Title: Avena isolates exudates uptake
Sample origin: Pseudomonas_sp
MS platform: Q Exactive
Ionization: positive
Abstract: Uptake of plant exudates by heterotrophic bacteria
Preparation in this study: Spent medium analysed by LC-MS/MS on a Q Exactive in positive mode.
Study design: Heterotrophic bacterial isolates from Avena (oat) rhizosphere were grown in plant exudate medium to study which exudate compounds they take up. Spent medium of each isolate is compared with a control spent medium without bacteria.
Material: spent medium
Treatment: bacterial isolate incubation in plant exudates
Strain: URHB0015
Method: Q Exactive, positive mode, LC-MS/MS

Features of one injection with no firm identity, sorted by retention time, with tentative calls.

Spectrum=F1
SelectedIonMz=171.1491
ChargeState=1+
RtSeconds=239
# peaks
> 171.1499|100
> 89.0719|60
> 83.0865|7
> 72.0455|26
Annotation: Fragments with one fitting formula: 89.0719 C3H9N2O+, 83.0865 C6H11+.

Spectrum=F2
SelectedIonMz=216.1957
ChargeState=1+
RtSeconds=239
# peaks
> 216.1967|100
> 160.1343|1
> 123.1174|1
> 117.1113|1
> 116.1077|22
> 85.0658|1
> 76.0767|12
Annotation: Fragments with one fitting formula: 160.1343 C8H18NO2+, 116.1077 C6H14NO+.

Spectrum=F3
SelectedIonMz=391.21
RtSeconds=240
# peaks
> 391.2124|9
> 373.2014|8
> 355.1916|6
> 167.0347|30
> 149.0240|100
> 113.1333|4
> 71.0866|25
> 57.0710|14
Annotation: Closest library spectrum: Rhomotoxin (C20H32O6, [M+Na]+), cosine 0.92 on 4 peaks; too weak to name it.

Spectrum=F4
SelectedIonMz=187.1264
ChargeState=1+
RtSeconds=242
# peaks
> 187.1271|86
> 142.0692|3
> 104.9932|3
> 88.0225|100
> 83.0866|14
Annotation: Unassigned.

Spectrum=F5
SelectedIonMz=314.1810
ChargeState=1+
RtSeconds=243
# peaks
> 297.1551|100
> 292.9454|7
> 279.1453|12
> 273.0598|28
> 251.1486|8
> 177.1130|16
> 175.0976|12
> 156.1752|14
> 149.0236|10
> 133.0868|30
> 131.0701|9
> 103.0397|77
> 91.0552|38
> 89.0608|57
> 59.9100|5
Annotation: Reads as magnesium adduct ion (MgC12H26N4O4+). Confidence 0.51.

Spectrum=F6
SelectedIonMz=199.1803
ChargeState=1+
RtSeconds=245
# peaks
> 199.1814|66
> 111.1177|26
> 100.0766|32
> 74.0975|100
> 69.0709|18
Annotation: Fragments with one fitting formula: 111.1177 C8H15+, 100.0766 C5H10NO+.

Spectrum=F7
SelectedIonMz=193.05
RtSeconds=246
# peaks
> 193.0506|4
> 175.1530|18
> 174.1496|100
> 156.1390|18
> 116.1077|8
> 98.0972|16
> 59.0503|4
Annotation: No confident match or formula.

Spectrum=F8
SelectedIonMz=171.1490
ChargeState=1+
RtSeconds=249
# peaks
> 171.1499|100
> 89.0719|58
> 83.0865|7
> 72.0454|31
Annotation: Fragments with one fitting formula: 89.0719 C3H9N2O+, 83.0865 C6H11+.

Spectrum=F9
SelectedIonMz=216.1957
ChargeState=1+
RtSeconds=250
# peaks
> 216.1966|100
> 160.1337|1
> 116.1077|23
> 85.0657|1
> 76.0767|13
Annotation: Fragments with one fitting formula: 116.1077 C6H14NO+, 85.0657 C5H9O+, 76.0767 C3H10NO+.

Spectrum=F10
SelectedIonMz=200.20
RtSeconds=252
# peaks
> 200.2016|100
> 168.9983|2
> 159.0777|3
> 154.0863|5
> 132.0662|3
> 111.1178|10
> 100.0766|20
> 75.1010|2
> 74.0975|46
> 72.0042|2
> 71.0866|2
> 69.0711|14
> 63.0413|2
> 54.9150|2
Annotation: Fragments with one fitting formula: 111.1178 C8H15+, 100.0766 C5H10NO+.

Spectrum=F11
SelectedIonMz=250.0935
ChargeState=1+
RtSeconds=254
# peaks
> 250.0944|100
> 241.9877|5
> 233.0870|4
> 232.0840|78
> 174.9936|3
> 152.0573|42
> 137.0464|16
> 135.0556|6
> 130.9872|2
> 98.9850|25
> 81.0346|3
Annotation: Fragments with one fitting formula: 137.0464 C5H5N4O+.

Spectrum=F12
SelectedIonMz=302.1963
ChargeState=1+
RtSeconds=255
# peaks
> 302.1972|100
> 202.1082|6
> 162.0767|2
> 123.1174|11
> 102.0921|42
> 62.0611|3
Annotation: Fragments with one fitting formula: 123.1174 C9H15+, 102.0921 C5H12NO+.

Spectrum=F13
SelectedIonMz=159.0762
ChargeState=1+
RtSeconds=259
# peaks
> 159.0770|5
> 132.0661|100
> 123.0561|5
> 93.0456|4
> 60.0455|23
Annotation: Fragments with one fitting formula: 132.0661 C5H10NO3+.

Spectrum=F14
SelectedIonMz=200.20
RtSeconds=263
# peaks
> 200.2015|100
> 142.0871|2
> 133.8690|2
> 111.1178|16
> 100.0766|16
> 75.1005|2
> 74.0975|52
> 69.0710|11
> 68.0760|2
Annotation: Fragments with one fitting formula: 111.1178 C8H15+, 100.0766 C5H10NO+.

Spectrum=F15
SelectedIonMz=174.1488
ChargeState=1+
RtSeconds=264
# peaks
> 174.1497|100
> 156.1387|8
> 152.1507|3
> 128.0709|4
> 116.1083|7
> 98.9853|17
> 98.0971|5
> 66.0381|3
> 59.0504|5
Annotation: Fragments with one fitting formula: 156.1387 C9H18NO+, 98.0971 C6H12N+.
